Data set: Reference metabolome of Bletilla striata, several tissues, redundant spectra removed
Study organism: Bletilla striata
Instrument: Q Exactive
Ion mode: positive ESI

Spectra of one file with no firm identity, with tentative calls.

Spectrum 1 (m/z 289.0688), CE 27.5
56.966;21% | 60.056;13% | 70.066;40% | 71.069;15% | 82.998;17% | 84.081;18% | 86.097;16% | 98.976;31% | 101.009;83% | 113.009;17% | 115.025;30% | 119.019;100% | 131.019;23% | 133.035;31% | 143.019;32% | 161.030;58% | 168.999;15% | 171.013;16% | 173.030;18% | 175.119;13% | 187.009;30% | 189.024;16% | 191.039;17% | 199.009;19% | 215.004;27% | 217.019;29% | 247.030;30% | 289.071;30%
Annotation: Small ions: 86.097 C5H12N+, 84.081 C5H10N+. Often a marker: 86.097 (leucine or isoleucine immonium), 84.081 (lysine or pipecolate immonium); isomers are possible.

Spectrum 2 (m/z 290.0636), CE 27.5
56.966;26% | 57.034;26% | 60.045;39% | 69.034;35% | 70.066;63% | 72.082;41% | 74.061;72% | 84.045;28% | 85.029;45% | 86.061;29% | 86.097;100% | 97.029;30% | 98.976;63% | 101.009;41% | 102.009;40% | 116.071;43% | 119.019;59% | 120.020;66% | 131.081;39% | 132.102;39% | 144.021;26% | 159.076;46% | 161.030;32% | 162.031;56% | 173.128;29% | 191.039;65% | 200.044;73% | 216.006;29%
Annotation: Small ions: 159.076 C6H11N2O3+, 132.102 C6H14NO2+, 131.081 C5H11N2O2+, 116.071 C5H10NO2+, 97.029 C5H5O2+, 86.097 C5H12N+, 86.061 C4H8NO+, 85.029 C4H5O2+, 84.045 C4H6NO+, 72.082 C4H10N+, 69.034 C4H5O+. Often a marker: 86.097 (leucine or isoleucine immonium), 84.045 (glutamate or glutamine fragment); isomers are possible.

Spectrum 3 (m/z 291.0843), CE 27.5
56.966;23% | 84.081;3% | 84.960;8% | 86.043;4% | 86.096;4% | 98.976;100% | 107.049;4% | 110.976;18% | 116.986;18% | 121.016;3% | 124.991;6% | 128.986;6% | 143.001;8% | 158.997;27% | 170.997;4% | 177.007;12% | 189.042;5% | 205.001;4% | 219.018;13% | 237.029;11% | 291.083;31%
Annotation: Probably not a sample metabolite as such: calcium adduct ion, CaC7H20N2O6Na+. Confidence 0.57.
